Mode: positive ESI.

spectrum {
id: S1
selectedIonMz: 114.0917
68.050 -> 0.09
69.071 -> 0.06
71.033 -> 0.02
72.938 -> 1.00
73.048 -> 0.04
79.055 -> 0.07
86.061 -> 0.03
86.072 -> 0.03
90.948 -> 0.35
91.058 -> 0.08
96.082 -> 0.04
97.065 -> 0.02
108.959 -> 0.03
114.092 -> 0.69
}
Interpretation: The ion is C6H12NO+. Much of the strong signal is not assigned to this ion. It comes off at 0.9 min.

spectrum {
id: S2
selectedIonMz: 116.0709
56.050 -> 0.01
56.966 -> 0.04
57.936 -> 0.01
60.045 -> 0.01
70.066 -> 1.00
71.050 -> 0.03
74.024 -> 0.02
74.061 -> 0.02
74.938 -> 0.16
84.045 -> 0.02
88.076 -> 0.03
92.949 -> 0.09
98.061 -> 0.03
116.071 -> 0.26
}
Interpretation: [M+H]+ of C5H9NO2, probably Proline, O=C(O)C1CCCN1. (p = 0.78). It comes off at 1.0 min.
Chance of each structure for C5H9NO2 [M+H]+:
- Proline, O=C(O)C1CCCN1 (0.78)
- 2-(prop-1-enylamino)acetic acid, CC=CNCC(=O)O (0.03)
- other (0.19)
Annotated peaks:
- 116.071 C5H10NO2+ (precursor)
- 70.066 C4H8N+ pyrrolinium (proline/pyrrolidine immonium)

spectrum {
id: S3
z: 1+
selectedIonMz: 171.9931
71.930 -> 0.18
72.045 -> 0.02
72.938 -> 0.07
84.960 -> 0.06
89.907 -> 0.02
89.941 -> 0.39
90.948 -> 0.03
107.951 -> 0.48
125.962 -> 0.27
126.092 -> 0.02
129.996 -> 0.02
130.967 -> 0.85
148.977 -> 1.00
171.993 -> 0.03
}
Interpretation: Likely inorganic or metal-containing ion. (p = 0.80). It comes off at 0.8 min.

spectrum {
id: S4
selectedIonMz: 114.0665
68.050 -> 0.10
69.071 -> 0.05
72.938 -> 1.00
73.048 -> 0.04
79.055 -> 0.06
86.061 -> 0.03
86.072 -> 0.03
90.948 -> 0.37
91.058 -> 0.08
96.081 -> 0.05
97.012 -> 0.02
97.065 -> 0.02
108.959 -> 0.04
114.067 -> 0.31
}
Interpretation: The ion is C4H8N3O+. A better scan would help confirm this. It comes off at 1.0 min.

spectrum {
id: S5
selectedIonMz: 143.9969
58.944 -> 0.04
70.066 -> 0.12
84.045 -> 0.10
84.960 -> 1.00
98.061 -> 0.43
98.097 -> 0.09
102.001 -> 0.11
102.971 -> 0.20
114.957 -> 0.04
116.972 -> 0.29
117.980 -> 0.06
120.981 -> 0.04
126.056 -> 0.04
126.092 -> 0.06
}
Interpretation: Reads as calcium adduct ion (CaC4H5N2Na+). A better scan would help confirm this. (p = 0.78). It comes off at 1.0 min.

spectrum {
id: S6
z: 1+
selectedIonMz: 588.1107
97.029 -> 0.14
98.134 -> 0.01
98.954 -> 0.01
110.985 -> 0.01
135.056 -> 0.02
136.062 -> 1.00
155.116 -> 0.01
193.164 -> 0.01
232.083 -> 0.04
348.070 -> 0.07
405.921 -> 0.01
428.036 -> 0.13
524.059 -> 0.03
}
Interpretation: [M+H]+ of C17H27N5O14P2; probably CCOC1OC(COP(=O)(O)OP(=O)(O)OCC2OC(n3cnc4c(N)ncnc43)C(O)C2O)C(O)C1O or a near isomer. (p = 0.70). It comes off at 1.2 min.
Chance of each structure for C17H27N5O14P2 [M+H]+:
- CCOC1OC(COP(=O)(O)OP(=O)(O)OCC2OC(n3cnc4c(N)ncnc43)C(O)C2O)C(O)C1O (0.70)
- other (0.30)
Annotated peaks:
- 97.029 C5H5O2+

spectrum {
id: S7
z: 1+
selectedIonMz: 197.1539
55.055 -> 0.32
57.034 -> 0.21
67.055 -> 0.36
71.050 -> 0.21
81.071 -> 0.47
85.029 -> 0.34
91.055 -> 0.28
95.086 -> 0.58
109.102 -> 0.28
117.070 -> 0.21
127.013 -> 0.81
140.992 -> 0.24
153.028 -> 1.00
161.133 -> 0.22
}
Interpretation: The ion is C12H21O2+. (p = 0.94). It comes off at 0.8 min.
Annotated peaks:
- 161.133 C12H17+ (2 H2O lost)
- 117.070 C9H9+ (C3H12O2 lost)
- 109.102 C8H13+ (C4H8O2 lost)
- 95.086 C7H11+
- 91.055 C7H7+
- 85.029 C4H5O2+
- 81.071 C6H9+
- 71.050 C4H7O+
- 67.055 C5H7+
- 57.034 C3H5O+
- 55.055 C4H7+

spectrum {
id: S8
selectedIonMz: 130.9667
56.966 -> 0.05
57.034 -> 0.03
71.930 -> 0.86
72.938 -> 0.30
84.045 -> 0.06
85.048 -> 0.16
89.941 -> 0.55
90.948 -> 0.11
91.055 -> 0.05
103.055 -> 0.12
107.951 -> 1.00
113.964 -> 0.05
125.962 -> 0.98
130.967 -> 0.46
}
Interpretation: Likely inorganic or metal-containing ion. (p = 0.80). It comes off at 0.8 min.

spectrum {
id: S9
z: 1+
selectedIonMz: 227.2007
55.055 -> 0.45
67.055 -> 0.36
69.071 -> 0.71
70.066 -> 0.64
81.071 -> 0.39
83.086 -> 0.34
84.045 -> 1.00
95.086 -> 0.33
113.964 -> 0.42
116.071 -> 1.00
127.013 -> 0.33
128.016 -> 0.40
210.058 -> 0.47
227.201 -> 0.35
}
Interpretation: Fragments with one fitting formula: 95.086 C7H11+, 83.086 C6H11+, 81.071 C6H9+, 69.071 C5H9+, 67.055 C5H7+, 55.055 C4H7+. It comes off at 0.8 min.

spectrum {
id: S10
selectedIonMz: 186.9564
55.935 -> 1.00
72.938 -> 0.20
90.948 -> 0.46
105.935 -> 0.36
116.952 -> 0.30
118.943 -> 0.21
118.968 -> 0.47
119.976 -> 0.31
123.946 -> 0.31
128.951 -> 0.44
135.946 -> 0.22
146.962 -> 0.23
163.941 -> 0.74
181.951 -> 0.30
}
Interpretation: Likely inorganic or metal-containing ion. (p = 0.80). It comes off at 1.0 min.

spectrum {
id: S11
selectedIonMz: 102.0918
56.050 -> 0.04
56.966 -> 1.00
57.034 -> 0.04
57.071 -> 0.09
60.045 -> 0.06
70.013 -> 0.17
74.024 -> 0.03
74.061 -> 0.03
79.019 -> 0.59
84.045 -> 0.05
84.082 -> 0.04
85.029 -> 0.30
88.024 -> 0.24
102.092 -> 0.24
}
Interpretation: The ion is C5H12NO+. A better scan would help confirm this. Much of the strong signal is not assigned to this ion. It comes off at 1.1 min.

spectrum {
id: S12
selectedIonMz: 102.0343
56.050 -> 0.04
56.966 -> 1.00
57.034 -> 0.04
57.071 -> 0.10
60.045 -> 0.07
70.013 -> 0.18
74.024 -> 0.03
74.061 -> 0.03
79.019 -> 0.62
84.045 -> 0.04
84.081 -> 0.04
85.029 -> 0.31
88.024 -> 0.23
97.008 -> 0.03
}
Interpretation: No confident match or formula. It comes off at 1.0 min.

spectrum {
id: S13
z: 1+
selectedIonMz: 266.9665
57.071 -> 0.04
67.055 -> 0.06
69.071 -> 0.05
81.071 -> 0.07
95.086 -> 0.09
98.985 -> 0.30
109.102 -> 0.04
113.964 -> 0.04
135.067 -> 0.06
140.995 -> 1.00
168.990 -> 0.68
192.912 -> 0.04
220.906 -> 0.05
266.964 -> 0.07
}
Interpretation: Tentatively 2,3-Bisphosphoglyceric acid, O=C(O)C(COP(=O)(O)O)OP(=O)(O)O (C3H8O10P2, [M+H]+). (p = 0.64). It comes off at 0.8 min.
Chance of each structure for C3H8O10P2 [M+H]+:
- 2,3-Bisphosphoglyceric acid, O=C(O)C(COP(=O)(O)O)OP(=O)(O)O (0.64)
- 1,3-Bisphosphoglyceric acid, O=C(OP(=O)(O)O)C(O)COP(=O)(O)O (0.09)
- (1,2-dihydroxy-3-oxo-3-phosphonooxypropyl)phosphonic acid, O=C(OP(=O)(O)O)C(O)C(O)P(=O)(O)O (0.03)
- other (0.24)
Annotated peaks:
- 168.990 C3H6O6P+ (H3PO4 lost)
- 140.995 C2H6O5P+
- 98.985 H4O4P+

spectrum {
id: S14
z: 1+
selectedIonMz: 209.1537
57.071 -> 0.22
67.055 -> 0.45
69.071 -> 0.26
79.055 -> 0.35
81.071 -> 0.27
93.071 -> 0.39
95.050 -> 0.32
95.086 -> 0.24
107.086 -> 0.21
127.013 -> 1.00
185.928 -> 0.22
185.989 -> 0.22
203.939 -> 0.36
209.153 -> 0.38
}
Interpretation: Best ion formula, uncertain: C13H21O2+. (p = 0.75). It comes off at 1.1 min.
Annotated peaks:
- 209.153 C13H21O2+ (precursor)
- 107.086 C8H11+
- 95.086 C7H11+
- 95.050 C6H7O+
- 93.071 C7H9+
- 81.071 C6H9+
- 79.055 C6H7+
- 69.071 C5H9+
- 67.055 C5H7+
- 57.071 C4H9+

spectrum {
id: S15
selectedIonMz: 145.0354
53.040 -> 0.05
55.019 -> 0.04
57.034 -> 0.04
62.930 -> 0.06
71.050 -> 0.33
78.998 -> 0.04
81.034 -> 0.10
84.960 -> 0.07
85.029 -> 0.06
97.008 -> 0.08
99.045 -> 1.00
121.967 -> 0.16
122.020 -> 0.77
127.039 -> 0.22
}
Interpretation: No confident match or formula. It comes off at 1.0 min.

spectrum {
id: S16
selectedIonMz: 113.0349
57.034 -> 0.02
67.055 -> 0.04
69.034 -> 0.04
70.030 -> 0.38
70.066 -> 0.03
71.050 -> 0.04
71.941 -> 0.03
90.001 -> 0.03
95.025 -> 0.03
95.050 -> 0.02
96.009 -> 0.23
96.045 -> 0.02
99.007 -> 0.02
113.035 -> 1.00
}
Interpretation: [M+H]+ of C4H4N2O2, probably Uracil, O=c1cc[nH]c(=O)[nH]1. Class: Diazines. (p = 0.78). It comes off at 1.1 min.
Chance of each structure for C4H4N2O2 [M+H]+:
- Uracil, O=c1cc[nH]c(=O)[nH]1 (0.78)
- other (0.22)
Annotated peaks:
- 113.035 C4H5N2O2+ (precursor)
- 96.009 C4H2NO2+ (NH3 lost)
- 95.025 C4H3N2O+ (H2O lost)
- 70.030 C3H4NO+ (HNCO lost)
- 57.034 C3H5O+ (CN2O lost)

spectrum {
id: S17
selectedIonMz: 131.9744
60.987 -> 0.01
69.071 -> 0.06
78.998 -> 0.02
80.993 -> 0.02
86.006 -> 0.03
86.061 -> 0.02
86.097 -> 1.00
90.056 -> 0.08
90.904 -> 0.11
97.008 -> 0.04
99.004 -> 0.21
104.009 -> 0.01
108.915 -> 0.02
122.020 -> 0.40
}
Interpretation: No confident match or formula. It comes off at 1.0 min.

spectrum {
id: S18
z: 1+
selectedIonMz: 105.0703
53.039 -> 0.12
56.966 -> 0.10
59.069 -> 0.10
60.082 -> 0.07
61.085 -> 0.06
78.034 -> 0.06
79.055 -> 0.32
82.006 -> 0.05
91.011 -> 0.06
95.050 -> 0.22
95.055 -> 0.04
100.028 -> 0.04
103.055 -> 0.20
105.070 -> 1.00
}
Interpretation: The ion is C8H9+. It comes off at 1.2 min.

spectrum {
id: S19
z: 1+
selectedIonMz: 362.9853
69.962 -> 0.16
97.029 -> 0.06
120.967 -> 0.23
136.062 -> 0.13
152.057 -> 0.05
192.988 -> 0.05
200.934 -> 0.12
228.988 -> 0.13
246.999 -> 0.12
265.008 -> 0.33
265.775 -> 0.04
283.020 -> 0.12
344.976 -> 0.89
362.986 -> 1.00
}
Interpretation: The ion is C6H14NaO12P2+. A better scan would help confirm this. (p = 0.97). It comes off at 0.8 min.
Chance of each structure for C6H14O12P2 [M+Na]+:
- Fructose 1,6-biphosphate, O=C(C(O)COP(=O)(O)O)C(O)C(O)COP(=O)(O)O (0.15)
- 1,6-di-O-phosphono-fructose, O=C(COP(=O)(O)O)C(O)C(O)C(O)COP(=O)(O)O (0.04)
- other (0.81)
Annotated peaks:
- 362.986 C6H14NaO12P2+ (precursor)
- 344.976 C6H12NaO11P2+ (H2O lost)
- 283.020 C6H13NaO9P+ (HPO3 lost)
- 228.988 CH11O9P2+
- 200.934 H4NaO7P2+
- 192.988 C3H7NaO6P+
- 97.029 C5H5O2+

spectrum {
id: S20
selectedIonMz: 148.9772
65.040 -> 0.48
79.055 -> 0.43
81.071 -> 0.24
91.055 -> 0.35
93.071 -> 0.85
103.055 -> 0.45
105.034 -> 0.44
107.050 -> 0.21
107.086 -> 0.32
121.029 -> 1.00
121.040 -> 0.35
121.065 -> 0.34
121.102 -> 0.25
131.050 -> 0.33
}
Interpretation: Not annotated. It comes off at 0.9 min.

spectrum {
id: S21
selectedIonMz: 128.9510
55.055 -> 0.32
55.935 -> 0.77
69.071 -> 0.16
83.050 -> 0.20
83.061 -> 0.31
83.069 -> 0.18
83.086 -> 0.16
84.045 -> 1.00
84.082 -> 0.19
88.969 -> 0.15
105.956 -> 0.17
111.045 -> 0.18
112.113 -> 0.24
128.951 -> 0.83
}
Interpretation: Unassigned. It comes off at 0.9 min.

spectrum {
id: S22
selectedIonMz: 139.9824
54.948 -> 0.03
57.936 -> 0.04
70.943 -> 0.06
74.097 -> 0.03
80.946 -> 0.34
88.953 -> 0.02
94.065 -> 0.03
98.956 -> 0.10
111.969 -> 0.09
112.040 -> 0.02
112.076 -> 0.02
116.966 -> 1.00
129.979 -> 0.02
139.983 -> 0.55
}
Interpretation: Likely inorganic or metal-containing ion. (p = 0.80). It comes off at 0.8 min.

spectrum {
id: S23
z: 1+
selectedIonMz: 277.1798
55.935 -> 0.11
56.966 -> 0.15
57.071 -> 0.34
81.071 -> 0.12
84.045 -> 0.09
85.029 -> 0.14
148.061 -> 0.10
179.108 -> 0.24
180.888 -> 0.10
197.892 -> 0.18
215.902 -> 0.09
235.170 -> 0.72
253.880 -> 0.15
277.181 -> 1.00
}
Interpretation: Best ion formula, uncertain: C17H25O3+. (p = 0.64). It comes off at 0.8 min.
Chance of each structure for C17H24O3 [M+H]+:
- (2,6-ditert-butyl-4-formylphenyl) acetate, CC(=O)Oc1c(C(C)(C)C)cc(C=O)cc1C(C)(C)C (0.46)
- other (0.54)
Annotated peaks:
- 277.181 C17H25O3+ (precursor)
- 235.170 C15H23O2+ (C2H2O lost)
- 179.108 C11H15O2+ (C6H10O lost)
- 85.029 C4H5O2+
- 81.071 C6H9+
- 57.071 C4H9+

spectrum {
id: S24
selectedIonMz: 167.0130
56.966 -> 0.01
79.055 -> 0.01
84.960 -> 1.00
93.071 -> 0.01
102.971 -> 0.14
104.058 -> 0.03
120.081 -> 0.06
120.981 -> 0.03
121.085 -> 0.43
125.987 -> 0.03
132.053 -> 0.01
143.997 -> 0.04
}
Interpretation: Likely inorganic or metal-containing ion. A better scan would help confirm this. (p = 0.78). It comes off at 0.8 min.

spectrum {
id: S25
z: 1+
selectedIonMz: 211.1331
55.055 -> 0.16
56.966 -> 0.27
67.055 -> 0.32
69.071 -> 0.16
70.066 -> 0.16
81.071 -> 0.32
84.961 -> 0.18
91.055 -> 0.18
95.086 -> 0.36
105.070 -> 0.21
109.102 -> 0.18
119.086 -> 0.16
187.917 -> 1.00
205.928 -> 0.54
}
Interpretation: Fragments with one fitting formula: 119.086 C9H11+, 109.102 C8H13+, 105.070 C8H9+, 95.086 C7H11+, 91.055 C7H7+, 81.071 C6H9+, 69.071 C5H9+, 67.055 C5H7+, 55.055 C4H7+. It comes off at 1.1 min.

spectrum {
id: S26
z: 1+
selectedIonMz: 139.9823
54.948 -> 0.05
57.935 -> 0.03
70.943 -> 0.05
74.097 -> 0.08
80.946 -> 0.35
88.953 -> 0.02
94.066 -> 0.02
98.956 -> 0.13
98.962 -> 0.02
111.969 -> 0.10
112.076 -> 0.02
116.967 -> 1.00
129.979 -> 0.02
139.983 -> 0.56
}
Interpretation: Likely inorganic or metal-containing ion. (p = 0.80). It comes off at 1.1 min.

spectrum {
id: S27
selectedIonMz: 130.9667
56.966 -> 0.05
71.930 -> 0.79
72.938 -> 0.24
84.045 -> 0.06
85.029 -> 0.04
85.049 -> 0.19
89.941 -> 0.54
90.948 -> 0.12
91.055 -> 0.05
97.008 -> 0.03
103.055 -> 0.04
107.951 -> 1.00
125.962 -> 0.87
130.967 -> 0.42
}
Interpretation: Likely inorganic or metal-containing ion. (p = 0.80). It comes off at 1.2 min.

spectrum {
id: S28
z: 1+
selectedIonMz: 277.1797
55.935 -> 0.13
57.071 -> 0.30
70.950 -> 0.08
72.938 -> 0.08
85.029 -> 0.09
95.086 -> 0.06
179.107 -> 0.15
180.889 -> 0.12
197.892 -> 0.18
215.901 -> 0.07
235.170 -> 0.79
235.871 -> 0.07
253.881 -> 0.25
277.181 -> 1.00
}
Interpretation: Best ion formula, uncertain: C17H25O3+. (p = 0.64). It comes off at 1.2 min.
Chance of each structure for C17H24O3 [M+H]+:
- (2,6-ditert-butyl-4-formylphenyl) acetate, CC(=O)Oc1c(C(C)(C)C)cc(C=O)cc1C(C)(C)C (0.46)
- other (0.54)
Annotated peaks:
- 277.181 C17H25O3+ (precursor)
- 235.170 C15H23O2+ (C2H2O lost)
- 179.107 C11H15O2+ (C6H10O lost)
- 95.086 C7H11+
- 85.029 C4H5O2+
- 57.071 C4H9+

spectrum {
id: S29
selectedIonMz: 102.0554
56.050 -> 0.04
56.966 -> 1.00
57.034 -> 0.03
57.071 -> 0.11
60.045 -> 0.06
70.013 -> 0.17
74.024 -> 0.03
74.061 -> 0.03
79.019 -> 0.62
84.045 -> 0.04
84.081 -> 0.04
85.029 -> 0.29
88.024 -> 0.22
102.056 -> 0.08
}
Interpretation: Best ion formula, uncertain: C4H8NO2+. Much of the strong signal is not assigned to this ion. It comes off at 1.0 min.

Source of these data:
Organism or sample type: Mus musculus
MS platform: Q Exactive Plus
Preparation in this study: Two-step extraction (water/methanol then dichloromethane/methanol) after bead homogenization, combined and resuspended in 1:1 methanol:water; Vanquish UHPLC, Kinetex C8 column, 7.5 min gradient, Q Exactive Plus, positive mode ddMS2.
Latitude and longitude as deposited: 35.19 N, 97.44 W
Extract: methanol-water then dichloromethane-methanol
Material: lung tissue
Treatment: influenza A virus infection
Method: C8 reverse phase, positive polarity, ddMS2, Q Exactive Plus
Health: influenza
Study: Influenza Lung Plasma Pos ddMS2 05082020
